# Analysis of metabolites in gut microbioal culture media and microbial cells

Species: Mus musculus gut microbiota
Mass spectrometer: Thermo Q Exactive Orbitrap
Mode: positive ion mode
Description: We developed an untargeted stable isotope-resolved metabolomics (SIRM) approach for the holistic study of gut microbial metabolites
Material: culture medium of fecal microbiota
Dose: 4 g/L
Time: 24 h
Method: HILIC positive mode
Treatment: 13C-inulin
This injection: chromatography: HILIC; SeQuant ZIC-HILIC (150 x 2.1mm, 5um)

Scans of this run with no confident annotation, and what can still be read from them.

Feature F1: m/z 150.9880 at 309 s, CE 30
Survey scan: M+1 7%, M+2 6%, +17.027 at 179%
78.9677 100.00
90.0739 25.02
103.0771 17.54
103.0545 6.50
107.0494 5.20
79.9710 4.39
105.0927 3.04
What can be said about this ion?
Ion formula probably C4H7O2S2+. Confidence 0.64.
Fragment ions: 78.9677: CH3S2+ loss of C3H4O2

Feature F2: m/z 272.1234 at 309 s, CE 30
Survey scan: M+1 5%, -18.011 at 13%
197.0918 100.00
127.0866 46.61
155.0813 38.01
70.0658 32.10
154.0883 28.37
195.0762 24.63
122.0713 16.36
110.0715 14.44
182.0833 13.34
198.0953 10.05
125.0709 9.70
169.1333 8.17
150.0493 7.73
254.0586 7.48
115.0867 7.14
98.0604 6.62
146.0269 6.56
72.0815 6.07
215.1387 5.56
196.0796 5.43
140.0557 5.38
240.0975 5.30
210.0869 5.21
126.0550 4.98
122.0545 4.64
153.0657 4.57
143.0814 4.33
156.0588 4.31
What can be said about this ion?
Ion formula probably C11H18N3O5+. Confidence 0.65.
Fragment ions: 70.0658: C4H8N+; 72.0815: C4H10N+; 98.0604: C5H8NO+ loss of C6H10N2O4; 110.0715: C5H8N3+ loss of C6H10O5; 115.0867: C5H11N2O+ loss of C6H7NO4; 122.0713: C6H8N3+ loss of C5H10O5; 125.0709: C6H9N2O+ loss of C5H9NO4; 126.0550: C6H8NO2+ loss of C5H10N2O3; 127.0866: C6H11N2O+ loss of C5H7NO4; 140.0557: C3H10NO5+ loss of C8H8N2; 143.0814: C6H11N2O2+ loss of C5H7NO3; 153.0657: C7H9N2O2+ loss of C4H9NO3; 155.0813: C7H11N2O2+ loss of C4H7NO3; 169.1333: C9H17N2O+ loss of C2HNO4; 195.0762: C9H11N2O3+ loss of C2H7NO2; 197.0918: C9H13N2O3+ loss of C2H5NO2; 210.0869: C9H12N3O3+ loss of C2H6O2; 240.0975: C10H14N3O4+ loss of CH4O

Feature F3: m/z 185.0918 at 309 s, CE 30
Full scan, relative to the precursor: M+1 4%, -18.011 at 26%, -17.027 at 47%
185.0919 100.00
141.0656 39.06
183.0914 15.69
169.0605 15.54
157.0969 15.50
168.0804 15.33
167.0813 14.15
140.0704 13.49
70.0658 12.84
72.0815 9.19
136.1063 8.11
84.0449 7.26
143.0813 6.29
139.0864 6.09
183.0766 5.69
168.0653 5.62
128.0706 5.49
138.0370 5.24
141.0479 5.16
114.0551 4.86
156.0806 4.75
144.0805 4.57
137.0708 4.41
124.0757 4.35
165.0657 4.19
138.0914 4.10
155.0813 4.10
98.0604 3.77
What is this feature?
Ion formula probably C8H13N2O3+. Confidence 0.63.
Fragment ions: 70.0658: C4H8N+ loss of C4H5NO3; 72.0815: C4H10N+ loss of C4H3NO3; 84.0449: C4H6NO+ loss of C4H7NO2; 98.0604: C5H8NO+ loss of C3H5NO2; 114.0551: C5H8NO2+ loss of C3H5NO; 124.0757: C7H10NO+ loss of CH3NO2; 128.0706: C6H10NO2+ loss of C2H3NO; 137.0708: C7H9N2O+ loss of CH4O2; 139.0864: C7H11N2O+ loss of CH2O2; 140.0704: C7H10NO2+ loss of CH3NO; 141.0656: C6H9N2O2+ loss of C2H4O; 143.0813: C6H11N2O2+ loss of C2H2O; 155.0813: C7H11N2O2+ loss of CH2O; 157.0969: C7H13N2O2+ loss of CO; 167.0813: C8H11N2O2+ loss of H2O; 168.0653: C8H10NO3+ loss of NH3; 169.0605: C7H9N2O3+ loss of CH4; 185.0919: precursor

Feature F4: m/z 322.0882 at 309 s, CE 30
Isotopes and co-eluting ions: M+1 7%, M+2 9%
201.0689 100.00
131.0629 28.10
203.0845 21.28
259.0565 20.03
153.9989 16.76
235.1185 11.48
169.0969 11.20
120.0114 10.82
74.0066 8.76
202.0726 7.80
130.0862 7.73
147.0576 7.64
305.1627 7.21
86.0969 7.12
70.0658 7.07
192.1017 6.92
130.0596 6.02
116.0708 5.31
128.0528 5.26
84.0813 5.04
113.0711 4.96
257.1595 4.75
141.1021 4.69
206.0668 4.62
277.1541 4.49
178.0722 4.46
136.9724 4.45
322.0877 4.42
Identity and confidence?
Fragments with one fitting formula: 130.0862 C6H12NO2+, 116.0708 C5H10NO2+, 86.0969 C5H12N+, 84.0813 C5H10N+, 70.0658 C4H8N+. Ranked ion formulas (unconfirmed): C11H20N3O4S2+ (score 0.26, explains 72%). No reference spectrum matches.

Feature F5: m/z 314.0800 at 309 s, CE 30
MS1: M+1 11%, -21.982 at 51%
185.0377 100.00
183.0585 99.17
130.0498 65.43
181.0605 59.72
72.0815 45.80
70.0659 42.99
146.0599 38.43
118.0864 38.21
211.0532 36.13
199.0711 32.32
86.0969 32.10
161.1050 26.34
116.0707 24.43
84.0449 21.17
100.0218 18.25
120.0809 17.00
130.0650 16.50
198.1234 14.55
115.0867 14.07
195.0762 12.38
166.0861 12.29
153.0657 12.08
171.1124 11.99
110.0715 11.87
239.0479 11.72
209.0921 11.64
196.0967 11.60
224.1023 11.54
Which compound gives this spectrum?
Losses from the precursor: C2H5NO2 to 239.0479, C5H7NO3 to 185.0377. Fragments with one fitting formula: 130.0650 C9H8N+, 130.0498 C5H8NO3+, 120.0809 C8H10N+, 118.0864 C5H12NO2+, 116.0707 C5H10NO2+, 115.0867 C5H11N2O+, 110.0715 C5H8N3+, 86.0969 C5H12N+, 84.0449 C4H6NO+, 72.0815 C4H10N+, 70.0659 C4H8N+. Possible markers: 130.0650 (indole methylene), 120.0809 (phenylalanine immonium), 86.0969 (leucine or isoleucine immonium). No confident formula. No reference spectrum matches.

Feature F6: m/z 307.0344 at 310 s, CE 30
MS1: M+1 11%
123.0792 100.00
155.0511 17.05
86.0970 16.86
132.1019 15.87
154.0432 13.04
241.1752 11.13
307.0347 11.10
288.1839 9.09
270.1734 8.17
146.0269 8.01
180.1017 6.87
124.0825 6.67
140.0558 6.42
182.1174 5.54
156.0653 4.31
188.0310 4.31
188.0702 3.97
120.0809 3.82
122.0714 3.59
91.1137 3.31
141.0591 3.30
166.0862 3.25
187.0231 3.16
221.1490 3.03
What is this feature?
Fragments with one fitting formula: 86.0970 C5H12N+. Possible markers: 86.0970 (leucine or isoleucine immonium). No confident formula. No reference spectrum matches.

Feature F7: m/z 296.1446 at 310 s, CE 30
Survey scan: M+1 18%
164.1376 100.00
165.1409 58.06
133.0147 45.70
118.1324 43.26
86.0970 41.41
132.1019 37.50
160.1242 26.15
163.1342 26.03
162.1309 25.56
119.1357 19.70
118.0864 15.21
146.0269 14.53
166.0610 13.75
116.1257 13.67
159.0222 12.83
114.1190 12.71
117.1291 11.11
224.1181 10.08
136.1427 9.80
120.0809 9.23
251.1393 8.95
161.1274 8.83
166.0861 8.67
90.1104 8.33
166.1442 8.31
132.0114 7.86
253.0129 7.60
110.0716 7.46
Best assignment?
Fragments with one fitting formula: 132.1019 C6H14NO2+, 120.0809 C8H10N+, 118.0864 C5H12NO2+, 110.0716 C5H8N3+, 86.0970 C5H12N+. Possible markers: 86.0970 (leucine or isoleucine immonium). No confident formula. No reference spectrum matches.

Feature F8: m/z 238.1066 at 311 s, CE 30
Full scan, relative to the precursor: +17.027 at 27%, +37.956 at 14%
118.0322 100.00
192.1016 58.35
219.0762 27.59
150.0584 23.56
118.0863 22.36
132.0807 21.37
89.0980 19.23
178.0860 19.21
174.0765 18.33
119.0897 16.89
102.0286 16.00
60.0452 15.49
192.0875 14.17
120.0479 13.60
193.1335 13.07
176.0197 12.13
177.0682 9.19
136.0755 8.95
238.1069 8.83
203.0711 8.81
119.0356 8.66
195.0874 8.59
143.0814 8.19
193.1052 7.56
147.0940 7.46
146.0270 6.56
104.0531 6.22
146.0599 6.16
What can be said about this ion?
Losses from the precursor: CH2O2 to 192.1016, C2H4O2 to 178.0860. Fragments with one fitting formula: 174.0765 C7H12NO4+, 143.0814 C6H11N2O2+, 132.0807 C9H10N+, 118.0863 C5H12NO2+. No confident formula. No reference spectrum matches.

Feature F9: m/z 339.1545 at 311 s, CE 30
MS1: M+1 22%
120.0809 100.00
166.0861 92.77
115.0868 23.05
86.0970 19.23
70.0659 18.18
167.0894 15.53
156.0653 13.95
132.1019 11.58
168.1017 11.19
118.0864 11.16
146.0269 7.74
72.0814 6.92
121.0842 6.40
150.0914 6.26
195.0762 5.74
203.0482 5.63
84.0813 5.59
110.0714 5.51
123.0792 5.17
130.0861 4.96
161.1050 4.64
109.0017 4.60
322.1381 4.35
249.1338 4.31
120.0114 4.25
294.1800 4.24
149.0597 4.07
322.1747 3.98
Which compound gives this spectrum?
Ion formula probably C16H23N2O6+. Confidence 0.60.
Fragment ions: 70.0659: C4H8N+; 72.0814: C4H10N+; 84.0813: C5H10N+; 86.0970: C5H12N+; 115.0868: C5H11N2O+; 118.0864: C5H12NO2+; 120.0809: C8H10N+; 130.0861: C6H12NO2+; 132.1019: C6H14NO2+; 149.0597: C9H9O2+ loss of C7H14N2O4; 150.0914: C9H12NO+ loss of C7H11NO5; 156.0653: C7H10NO3+ loss of C9H13NO3; 166.0861: C9H12NO2+ loss of C7H11NO4; 168.1017: C9H14NO2+ loss of C7H9NO4; 195.0762: C9H11N2O3+ loss of C7H12O3

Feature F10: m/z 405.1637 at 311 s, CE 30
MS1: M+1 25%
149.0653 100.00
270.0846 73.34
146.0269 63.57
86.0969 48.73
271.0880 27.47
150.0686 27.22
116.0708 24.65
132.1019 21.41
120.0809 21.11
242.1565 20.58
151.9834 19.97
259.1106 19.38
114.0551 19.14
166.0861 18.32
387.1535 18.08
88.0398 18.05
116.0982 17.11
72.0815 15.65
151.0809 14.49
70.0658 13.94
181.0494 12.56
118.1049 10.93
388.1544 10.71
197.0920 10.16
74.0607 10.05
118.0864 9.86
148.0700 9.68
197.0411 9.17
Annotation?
Losses from the precursor: H2O to 387.1535. Fragments with one fitting formula: 132.1019 C6H14NO2+, 120.0809 C8H10N+, 118.0864 C5H12NO2+, 116.0708 C5H10NO2+, 114.0551 C5H8NO2+, 88.0398 C3H6NO2+, 86.0969 C5H12N+, 74.0607 C3H8NO+, 72.0815 C4H10N+, 70.0658 C4H8N+. Possible markers: 120.0809 (phenylalanine immonium). No confident formula. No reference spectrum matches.

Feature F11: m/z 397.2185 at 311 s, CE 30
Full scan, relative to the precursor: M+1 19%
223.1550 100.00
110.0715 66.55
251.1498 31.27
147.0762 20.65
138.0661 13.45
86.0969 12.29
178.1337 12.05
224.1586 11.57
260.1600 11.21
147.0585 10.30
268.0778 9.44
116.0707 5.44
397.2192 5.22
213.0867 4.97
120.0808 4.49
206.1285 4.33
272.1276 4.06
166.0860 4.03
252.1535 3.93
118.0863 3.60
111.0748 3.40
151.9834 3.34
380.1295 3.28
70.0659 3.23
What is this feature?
[M+H]+ of C17H28N6O5; a weak lead is CC(C)CC(NC(=O)C(N)Cc1cnc[nH]1)C(=O)NC(CCC(N)=O)C(=O)O or something close to it. Confidence 0.52.
Ranked candidates for C17H28N6O5 [M+H]+: CC(C)CC(NC(=O)C(N)Cc1cnc[nH]1)C(=O)NC(CCC(N)=O)C(=O)O (10%); CCC(C)C(NC(=O)C(N)Cc1cnc[nH]1)C(=O)NC(CCC(N)=O)C(=O)O (4%); something else (86%)
Fragment ions: 86.0969: C5H12N+; 110.0715: C5H8N3+; 116.0707: C5H10NO2+; 120.0808: C8H10N+; 138.0661: C6H8N3O+; 147.0762: C5H11N2O3+; 166.0860: C9H12NO2+; 178.1337: C10H16N3+; 206.1285: C11H16N3O+ loss of C6H13N3O4; 213.0867: C9H13N2O4+ loss of C8H16N4O; 251.1498: C12H19N4O2+ loss of C5H10N2O3; 260.1600: C11H22N3O4+ loss of C6H7N3O; 397.2192: precursor

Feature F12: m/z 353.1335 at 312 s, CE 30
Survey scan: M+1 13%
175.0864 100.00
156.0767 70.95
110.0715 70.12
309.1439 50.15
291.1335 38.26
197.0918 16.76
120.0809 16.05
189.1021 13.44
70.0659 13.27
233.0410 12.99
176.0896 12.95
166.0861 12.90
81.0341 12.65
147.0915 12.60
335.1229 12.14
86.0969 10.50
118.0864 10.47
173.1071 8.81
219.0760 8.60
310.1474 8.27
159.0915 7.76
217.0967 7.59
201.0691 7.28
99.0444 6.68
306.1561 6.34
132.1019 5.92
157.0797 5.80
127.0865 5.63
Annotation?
[M+H]+ of C16H20N2O7; a weak lead is Cc1cc2nc(C(=O)O)c(=O)n(CC(O)C(O)C(O)CO)c2cc1C or something close to it. Confidence 0.52.
Ranked candidates for C16H20N2O7 [M+H]+: Cc1cc2nc(C(=O)O)c(=O)n(CC(O)C(O)C(O)CO)c2cc1C (31%); something else (69%)
Fragment ions: 70.0659: C4H8N+; 81.0341: C5H5O+; 86.0969: C5H12N+; 99.0444: C5H7O2+; 118.0864: C5H12NO2+; 120.0809: C8H10N+; 127.0865: C6H11N2O+; 132.1019: C6H14NO2+; 147.0915: C9H11N2+; 159.0915: C10H11N2+ loss of C6H10O7; 166.0861: C9H12NO2+ loss of C7H9NO5; 173.1071: C11H13N2+ loss of C5H8O7; 175.0864: C10H11N2O+ loss of C6H10O6; 189.1021: C11H13N2O+ loss of C5H8O6; 197.0918: C9H13N2O3+ loss of C7H8O4; 217.0967: C12H13N2O2+ loss of C4H8O5; 219.0760: C11H11N2O3+ loss of C5H10O4; 233.0410: C7H9N2O7+ loss of C9H12; 291.1335: C15H19N2O4+ loss of CH2O3; 309.1439: C15H21N2O5+ loss of CO2; 335.1229: C16H19N2O6+ loss of H2O

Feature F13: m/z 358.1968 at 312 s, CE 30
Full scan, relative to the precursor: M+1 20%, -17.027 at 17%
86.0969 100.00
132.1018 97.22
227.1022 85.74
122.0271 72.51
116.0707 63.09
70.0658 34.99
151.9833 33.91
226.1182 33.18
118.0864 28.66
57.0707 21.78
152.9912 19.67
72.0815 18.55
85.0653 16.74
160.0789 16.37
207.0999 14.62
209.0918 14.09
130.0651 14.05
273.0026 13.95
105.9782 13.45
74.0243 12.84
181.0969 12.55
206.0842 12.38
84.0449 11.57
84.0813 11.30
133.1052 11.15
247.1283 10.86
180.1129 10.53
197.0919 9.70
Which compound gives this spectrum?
Likely formula C16H27N3O6 ([M+H]+, ion C16H28N3O6+). Confidence 0.78.
Fragment ions: 57.0707: C4H9+; 70.0658: C4H8N+; 72.0815: C4H10N+; 74.0243: C2H4NO2+; 84.0449: C4H6NO+; 84.0813: C5H10N+; 85.0653: C5H9O+; 86.0969: C5H12N+; 105.9782: CNO5+; 116.0707: C5H10NO2+; 118.0864: C5H12NO2+; 130.0651: C9H8N+; 132.1018: C6H14NO2+; 180.1129: C9H14N3O+ loss of C7H14O5; 181.0969: C9H13N2O2+ loss of C7H15NO4; 197.0919: C9H13N2O3+ loss of C7H15NO3; 207.0999: C10H13N3O2+•; 209.0918: C10H13N2O3+ loss of C6H15NO3; 226.1182: C10H16N3O3+ loss of C6H12O3; 227.1022: C10H15N2O4+ loss of C6H13NO2; 247.1283: C10H19N2O5+ loss of C6H9NO

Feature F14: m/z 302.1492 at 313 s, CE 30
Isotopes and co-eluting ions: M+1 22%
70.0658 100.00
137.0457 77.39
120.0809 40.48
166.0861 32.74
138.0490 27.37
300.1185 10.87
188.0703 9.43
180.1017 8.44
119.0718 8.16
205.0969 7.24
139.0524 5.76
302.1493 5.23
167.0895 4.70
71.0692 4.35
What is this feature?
Ion formula probably C16H20N3O3+. The call may need more than this one scan. Confidence 0.60.
Ranked candidates for C16H19N3O3 [M+H]+: prolyltryptophan, O=C(O)C(Cc1c[nH]c2ccccc12)NC(=O)C1CCCN1 (36%); something else (64%)
Fragment ions: 70.0658: C4H8N+; 120.0809: C8H10N+ loss of C8H10N2O3; 166.0861: C9H12NO2+ loss of C7H8N2O; 180.1017: C10H14NO2+ loss of C6H6N2O; 188.0703: C11H10NO2+ loss of C5H10N2O; 205.0969: C11H13N2O2+ loss of C5H7NO; 302.1493: precursor

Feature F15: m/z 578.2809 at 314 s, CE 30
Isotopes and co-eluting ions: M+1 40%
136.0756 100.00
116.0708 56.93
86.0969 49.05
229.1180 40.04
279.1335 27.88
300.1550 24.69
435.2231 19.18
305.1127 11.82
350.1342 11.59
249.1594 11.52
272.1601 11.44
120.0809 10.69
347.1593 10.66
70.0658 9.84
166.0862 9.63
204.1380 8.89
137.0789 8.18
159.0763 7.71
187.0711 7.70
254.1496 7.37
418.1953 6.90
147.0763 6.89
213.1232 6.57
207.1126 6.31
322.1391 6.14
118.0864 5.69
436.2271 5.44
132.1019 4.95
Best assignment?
[M+H]+ of C27H39N5O9; a weak lead is CC(C)CC(NC(=O)C(CC(=O)O)NC(=O)C(N)Cc1ccc(O)cc1)C(=O)NC(C)C(=O)N1CCCC1C(=O)O or something close to it. Confidence 0.52.
Fragment ions: 70.0658: C4H8N+; 86.0969: C5H12N+; 116.0708: C5H10NO2+; 118.0864: C5H12NO2+; 120.0809: C8H10N+; 132.1019: C6H14NO2+; 136.0756: C8H10NO+; 147.0763: C5H11N2O3+; 159.0763: C6H11N2O3+; 166.0862: C9H12NO2+; 187.0711: C7H11N2O4+; 204.1380: C13H18NO+; 207.1126: C11H15N2O2+; 213.1232: C10H17N2O3+; 229.1180: C10H17N2O4+; 249.1594: C14H21N2O2+; 254.1496: C12H20N3O3+; 272.1601: C12H22N3O4+; 279.1335: C14H19N2O4+; 300.1550: C13H22N3O5+; 305.1127: C15H17N2O5+; 322.1391: C15H20N3O5+; 350.1342: C16H20N3O6+; 435.2231: C21H31N4O6+ loss of C6H9NO3

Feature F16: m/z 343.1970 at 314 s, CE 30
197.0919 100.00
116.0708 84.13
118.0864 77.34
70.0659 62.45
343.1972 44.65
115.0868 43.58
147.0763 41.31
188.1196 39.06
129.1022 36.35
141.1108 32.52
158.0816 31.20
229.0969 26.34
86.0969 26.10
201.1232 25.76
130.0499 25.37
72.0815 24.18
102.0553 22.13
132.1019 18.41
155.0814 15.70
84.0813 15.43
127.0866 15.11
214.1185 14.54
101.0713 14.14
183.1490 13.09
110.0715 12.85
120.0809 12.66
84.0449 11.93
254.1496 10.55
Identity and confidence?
Ion formula probably C15H27N4O5+. Confidence 0.58. The spectrum may be mixed.
Ranked candidates for C15H26N4O5 [M+H]+: Val-Gln-Pro, CC(C)C(N)C(=O)NC(CCC(N)=O)C(=O)N1CCCC1C(=O)O (8%); Gln-Val-Pro, CC(C)C(NC(=O)C(N)CCC(N)=O)C(=O)N1CCCC1C(=O)O (4%); something else (88%)
Fragment ions: 70.0659: C4H8N+; 72.0815: C4H10N+; 84.0449: C4H6NO+; 84.0813: C5H10N+; 86.0969: C5H12N+; 101.0713: C4H9N2O+; 102.0553: C4H8NO2+; 110.0715: C5H8N3+; 115.0868: C5H11N2O+; 116.0708: C5H10NO2+; 118.0864: C5H12NO2+; 120.0809: C8H10N+; 127.0866: C6H11N2O+; 129.1022: C6H13N2O+; 130.0499: C5H8NO3+; 132.1019: C6H14NO2+; 147.0763: C5H11N2O3+ loss of C10H16N2O2; 155.0814: C7H11N2O2+ loss of C8H16N2O3; 158.0816: C7H12NO3+ loss of C8H15N3O2; 183.1490: C10H19N2O+ loss of C5H8N2O4; 188.1196: C13H16O+•; 197.0919: C9H13N2O3+ loss of C6H14N2O2; 201.1232: C9H17N2O3+ loss of C6H10N2O2; 214.1185: C9H16N3O3+ loss of C6H11NO2; 229.0969: C13H13N2O2+ loss of C2H14N2O3; 254.1496: C12H20N3O3+ loss of C3H7NO2; 343.1972: precursor

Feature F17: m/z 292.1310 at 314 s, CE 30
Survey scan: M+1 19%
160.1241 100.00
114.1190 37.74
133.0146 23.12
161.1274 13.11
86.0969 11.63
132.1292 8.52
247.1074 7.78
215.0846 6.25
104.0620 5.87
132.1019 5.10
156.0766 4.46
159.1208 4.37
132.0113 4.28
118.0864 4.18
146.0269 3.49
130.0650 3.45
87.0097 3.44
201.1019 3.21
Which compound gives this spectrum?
Fragments with one fitting formula: 132.1019 C6H14NO2+, 86.0969 C5H12N+. No confident formula. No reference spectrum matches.

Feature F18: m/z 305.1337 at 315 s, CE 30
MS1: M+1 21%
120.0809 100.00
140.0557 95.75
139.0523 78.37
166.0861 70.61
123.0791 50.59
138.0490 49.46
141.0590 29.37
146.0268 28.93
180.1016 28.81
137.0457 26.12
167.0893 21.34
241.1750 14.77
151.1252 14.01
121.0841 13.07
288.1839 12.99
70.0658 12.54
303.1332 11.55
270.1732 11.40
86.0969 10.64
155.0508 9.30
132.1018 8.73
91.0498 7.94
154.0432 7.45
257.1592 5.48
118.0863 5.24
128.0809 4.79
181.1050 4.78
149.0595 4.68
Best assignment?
Fragments with one fitting formula: 137.0457 C5H5N4O+, 132.1018 C6H14NO2+, 120.0809 C8H10N+, 118.0863 C5H12NO2+, 86.0969 C5H12N+, 70.0658 C4H8N+. Possible markers: 120.0809 (phenylalanine immonium). No confident formula. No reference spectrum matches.

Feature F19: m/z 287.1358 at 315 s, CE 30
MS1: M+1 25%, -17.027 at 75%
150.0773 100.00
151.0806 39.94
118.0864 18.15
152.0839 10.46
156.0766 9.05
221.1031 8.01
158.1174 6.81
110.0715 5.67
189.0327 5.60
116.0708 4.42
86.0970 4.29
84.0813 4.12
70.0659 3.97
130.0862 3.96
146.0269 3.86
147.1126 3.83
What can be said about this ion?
Fragments with one fitting formula: 158.1174 C8H16NO2+, 156.0766 C6H10N3O2+, 150.0773 C6H8N5+, 118.0864 C5H12NO2+, 110.0715 C5H8N3+. No confident formula. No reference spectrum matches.
